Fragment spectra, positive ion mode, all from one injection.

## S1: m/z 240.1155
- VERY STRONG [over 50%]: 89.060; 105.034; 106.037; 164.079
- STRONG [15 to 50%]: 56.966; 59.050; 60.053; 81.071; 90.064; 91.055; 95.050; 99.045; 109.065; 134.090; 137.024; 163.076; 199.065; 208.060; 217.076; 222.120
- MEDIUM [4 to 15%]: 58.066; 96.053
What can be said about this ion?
Fragments with one fitting formula: 95.050 C6H7O+, 91.055 C7H7+, 81.071 C6H9+, 59.050 C3H7O+, 58.066 C3H8N+. Often a marker: 91.055 (benzyl or tropylium); isomers are possible. RT 0.8 min.

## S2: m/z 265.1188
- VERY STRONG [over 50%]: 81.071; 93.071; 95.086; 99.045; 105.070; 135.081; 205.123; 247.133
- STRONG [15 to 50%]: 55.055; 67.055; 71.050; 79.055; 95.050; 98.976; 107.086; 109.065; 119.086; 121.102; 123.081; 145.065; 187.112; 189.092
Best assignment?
Composition C13H17N2O4+; not identified further. A better scan would help confirm this. RT 0.8 min.
Fragment ions: m/z 55.055 C4H7+; m/z 67.055 C5H7+ loss of C8H10N2O4; m/z 71.050 C4H7O+ loss of C9H10N2O3; m/z 79.055 C6H7+ loss of C7H10N2O4; m/z 81.071 C6H9+ loss of C7H8N2O4; m/z 93.071 C7H9+ loss of C6H8N2O4; m/z 95.050 C6H7O+ loss of C7H10N2O3; m/z 95.086 C7H11+ loss of C6H6N2O4; m/z 99.045 C5H7O2+ loss of C8H10N2O2; m/z 105.070 C8H9+ loss of C5H8N2O4; m/z 107.086 C8H11+ loss of C5H6N2O4; m/z 109.065 C7H9O+ loss of C6H8N2O3; m/z 119.086 C9H11+ loss of C4H6N2O4; m/z 123.081 C8H11O+ loss of C5H6N2O3; m/z 135.081 C9H11O+ loss of C4H6N2O3; m/z 145.065 C10H9O+ loss of C3H8N2O3; m/z 189.092 C12H13O2+ loss of CH4N2O2

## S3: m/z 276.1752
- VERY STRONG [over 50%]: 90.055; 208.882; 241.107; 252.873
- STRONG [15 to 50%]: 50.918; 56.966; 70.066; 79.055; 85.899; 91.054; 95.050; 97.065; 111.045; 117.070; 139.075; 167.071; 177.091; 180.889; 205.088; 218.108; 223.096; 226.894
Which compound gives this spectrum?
Fragments with one fitting formula: 117.070 C9H9+, 97.065 C6H9O+, 91.054 C7H7+, 90.055 C3H8NO2+, 79.055 C6H7+, 70.066 C4H8N+. Often a marker: 91.054 (benzyl or tropylium), 70.066 (proline immonium); isomers are possible. RT 0.8 min.

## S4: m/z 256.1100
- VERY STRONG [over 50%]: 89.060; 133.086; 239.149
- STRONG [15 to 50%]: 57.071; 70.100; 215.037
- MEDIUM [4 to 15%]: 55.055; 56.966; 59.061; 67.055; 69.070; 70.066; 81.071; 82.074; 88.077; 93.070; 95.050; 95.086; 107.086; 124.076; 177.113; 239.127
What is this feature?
Probably not a sample metabolite as such: iron adduct ion, FeC10H25O2Na+. A better scan would help confirm this. RT 0.8 min.

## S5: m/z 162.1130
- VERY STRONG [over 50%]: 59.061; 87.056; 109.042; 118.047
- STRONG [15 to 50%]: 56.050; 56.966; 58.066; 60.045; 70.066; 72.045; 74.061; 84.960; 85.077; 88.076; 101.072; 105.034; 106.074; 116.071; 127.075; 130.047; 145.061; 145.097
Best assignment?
Tentative composition C7H16NO3+. Much of the strong signal is not assigned to this ion. RT 0.8 min.

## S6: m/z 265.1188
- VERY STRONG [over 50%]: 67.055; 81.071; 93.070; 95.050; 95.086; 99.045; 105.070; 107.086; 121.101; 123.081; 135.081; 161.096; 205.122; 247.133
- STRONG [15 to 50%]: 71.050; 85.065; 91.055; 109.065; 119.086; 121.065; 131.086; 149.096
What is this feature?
Composition C13H17N2O4+; not identified further. A better scan would help confirm this. RT 0.8 min.
Fragment ions: m/z 67.055 C5H7+ loss of C8H10N2O4; m/z 71.050 C4H7O+ loss of C9H10N2O3; m/z 81.071 C6H9+ loss of C7H8N2O4; m/z 85.065 C5H9O+ loss of C8H8N2O3; m/z 91.055 C7H7+ loss of C6H10N2O4; m/z 93.070 C7H9+ loss of C6H8N2O4; m/z 95.050 C6H7O+ loss of C7H10N2O3; m/z 95.086 C7H11+ loss of C6H6N2O4; m/z 99.045 C5H7O2+ loss of C8H10N2O2; m/z 105.070 C8H9+ loss of C5H8N2O4; m/z 107.086 C8H11+ loss of C5H6N2O4; m/z 109.065 C7H9O+ loss of C6H8N2O3; m/z 119.086 C9H11+ loss of C4H6N2O4; m/z 121.065 C8H9O+ loss of C5H8N2O3; m/z 123.081 C8H11O+ loss of C5H6N2O3; m/z 131.086 C10H11+ loss of C3H6N2O4; m/z 135.081 C9H11O+ loss of C4H6N2O3; m/z 149.096 C10H13O+ loss of C3H4N2O3; m/z 161.096 C11H13O+ loss of C2H4N2O3

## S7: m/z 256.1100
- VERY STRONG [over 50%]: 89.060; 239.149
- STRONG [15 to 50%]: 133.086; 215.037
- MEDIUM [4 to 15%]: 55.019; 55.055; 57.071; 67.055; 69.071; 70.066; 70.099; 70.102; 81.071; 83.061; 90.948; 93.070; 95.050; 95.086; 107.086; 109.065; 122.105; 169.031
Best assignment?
Probably not a sample metabolite as such: iron adduct ion, FeC10H25O2Na+. A better scan would help confirm this. RT 0.8 min.

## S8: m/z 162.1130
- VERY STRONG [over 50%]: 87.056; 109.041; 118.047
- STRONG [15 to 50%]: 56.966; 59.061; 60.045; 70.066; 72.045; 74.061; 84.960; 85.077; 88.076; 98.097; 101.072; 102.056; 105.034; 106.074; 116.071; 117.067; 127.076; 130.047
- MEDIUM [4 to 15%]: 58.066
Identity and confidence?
Tentative composition C7H16NO3+. Much of the strong signal is not assigned to this ion. RT 0.8 min.

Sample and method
Source given for the study: chemicals
Mass spectrometer: Q Exactive Plus
Dose: 0.1 uM
Material: phenylacetyl L-glutamine
Setting: Floor surface
Time: 10080 min
Study: Swabbing Project Massive Documents data
Keywords: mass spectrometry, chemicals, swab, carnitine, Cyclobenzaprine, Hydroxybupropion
